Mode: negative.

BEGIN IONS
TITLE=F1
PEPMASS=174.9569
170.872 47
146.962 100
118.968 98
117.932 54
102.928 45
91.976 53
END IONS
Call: Reads as inorganic or metal-containing ion. A better scan would help confirm this. Estimated probability 0.78. RT 923 s. Energy setting: 53.

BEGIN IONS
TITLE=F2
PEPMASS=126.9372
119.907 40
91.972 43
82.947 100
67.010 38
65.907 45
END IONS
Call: Reads as inorganic or metal-containing ion. Estimated probability 0.65. RT 926 s. Energy setting: 53.

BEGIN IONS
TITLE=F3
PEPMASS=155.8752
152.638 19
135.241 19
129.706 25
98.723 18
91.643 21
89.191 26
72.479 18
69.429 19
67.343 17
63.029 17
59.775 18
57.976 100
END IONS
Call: Reads as inorganic or metal-containing ion. A better scan would help confirm this. Estimated probability 0.78. RT 926 s. Energy setting: 53.

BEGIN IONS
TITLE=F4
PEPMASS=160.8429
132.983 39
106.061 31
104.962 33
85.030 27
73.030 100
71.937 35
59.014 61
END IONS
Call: Reads as inorganic or metal-containing ion. A better scan would help confirm this. Estimated probability 0.78. The spectrum may be mixed. RT 926 s. Energy setting: 53.

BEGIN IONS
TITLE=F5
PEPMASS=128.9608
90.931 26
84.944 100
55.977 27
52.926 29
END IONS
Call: Reads as inorganic or metal-containing ion. Estimated probability 0.65. The spectrum may be mixed. RT 930 s. Energy setting: 53.

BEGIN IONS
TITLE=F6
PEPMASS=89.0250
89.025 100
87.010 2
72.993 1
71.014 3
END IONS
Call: Likely formula C3H6O3 ([M-H]-, ion C3H5O3-). Estimated probability 0.84. RT 932 s. Energy setting: 53.
Peak formulas, by exact mass: 89.025 precursor | 72.993 C2HO3- | 71.014 C3H3O2-
Chance of each structure for C3H6O3 [M-H]-: Lactic acid, CC(O)C(=O)O (17%) | 1,1-dihydroxypropan-2-one, CC(=O)C(O)O (8%) | Dihydroxyacetone, O=C(CO)CO (6%) | prop-2-ene-1,1,2-triol, C=C(O)C(O)O (5%) | 3,3-dihydroxypropanal, O=CCC(O)O (4%) | something else (60%)

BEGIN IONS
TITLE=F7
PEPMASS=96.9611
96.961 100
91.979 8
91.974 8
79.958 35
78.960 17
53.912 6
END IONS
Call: Reads as inorganic or metal-containing ion. A better scan would help confirm this. Estimated probability 0.78. RT 933 s. Energy setting: 53.

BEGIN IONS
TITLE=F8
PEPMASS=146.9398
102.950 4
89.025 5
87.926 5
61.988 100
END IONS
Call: Reads as inorganic or metal-containing ion. A better scan would help confirm this. Estimated probability 0.77. The spectrum may be mixed. RT 939 s. Energy setting: 53.

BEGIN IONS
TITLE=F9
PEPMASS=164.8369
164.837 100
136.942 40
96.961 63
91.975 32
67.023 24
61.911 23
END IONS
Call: Reads as inorganic or metal-containing ion. Estimated probability 0.65. The spectrum may be mixed. RT 946 s. Energy setting: 53.

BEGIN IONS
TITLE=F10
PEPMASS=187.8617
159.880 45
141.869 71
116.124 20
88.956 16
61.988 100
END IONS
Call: Reads as inorganic or metal-containing ion. A better scan would help confirm this. Estimated probability 0.78. RT 946 s. Energy setting: 53.

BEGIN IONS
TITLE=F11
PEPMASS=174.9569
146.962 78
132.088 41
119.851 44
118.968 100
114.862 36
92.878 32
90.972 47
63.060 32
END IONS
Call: Reads as inorganic or metal-containing ion. A better scan would help confirm this. Estimated probability 0.78. RT 946 s. Energy setting: 53.

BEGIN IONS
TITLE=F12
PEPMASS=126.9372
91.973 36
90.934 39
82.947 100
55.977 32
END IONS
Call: Reads as inorganic or metal-containing ion. Estimated probability 0.65. RT 949 s. Energy setting: 53.

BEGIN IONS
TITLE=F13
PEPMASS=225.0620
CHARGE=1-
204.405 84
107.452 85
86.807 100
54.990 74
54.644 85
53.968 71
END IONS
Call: Ion formula probably C8H9N4O4-. This ion alone may not settle the call. Much of the strong signal is not assigned to this ion. RT 949 s. Energy setting: 53.

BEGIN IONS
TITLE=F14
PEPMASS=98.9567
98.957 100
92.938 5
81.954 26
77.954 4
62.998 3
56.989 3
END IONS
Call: Reads as inorganic or metal-containing ion. Estimated probability 0.65. RT 949 s. Energy setting: 53.

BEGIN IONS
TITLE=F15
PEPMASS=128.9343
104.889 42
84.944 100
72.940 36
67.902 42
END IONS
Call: Reads as inorganic or metal-containing ion. Estimated probability 0.65. The spectrum may be mixed. RT 952 s. Energy setting: 53.

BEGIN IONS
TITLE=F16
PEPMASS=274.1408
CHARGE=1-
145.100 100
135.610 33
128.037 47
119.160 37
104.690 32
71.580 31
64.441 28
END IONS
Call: Ion formula probably C11H20N3O5-. Much of the strong signal is not assigned to this ion. RT 955 s. Energy setting: 53.

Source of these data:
Sample origin: Rattus norvegicus
Instrument: Thermo Q Exactive Orbitrap
Preparation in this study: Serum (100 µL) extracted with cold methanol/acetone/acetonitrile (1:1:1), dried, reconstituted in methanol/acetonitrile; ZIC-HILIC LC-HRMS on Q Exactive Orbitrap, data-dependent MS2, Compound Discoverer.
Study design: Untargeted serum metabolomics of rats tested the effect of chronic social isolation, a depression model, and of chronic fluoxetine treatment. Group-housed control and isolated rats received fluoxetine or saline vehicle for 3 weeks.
This injection: material: serum; health: chronic social isolation (depression model); treatment: vehicle (saline); time: 3 weeks treatment
Data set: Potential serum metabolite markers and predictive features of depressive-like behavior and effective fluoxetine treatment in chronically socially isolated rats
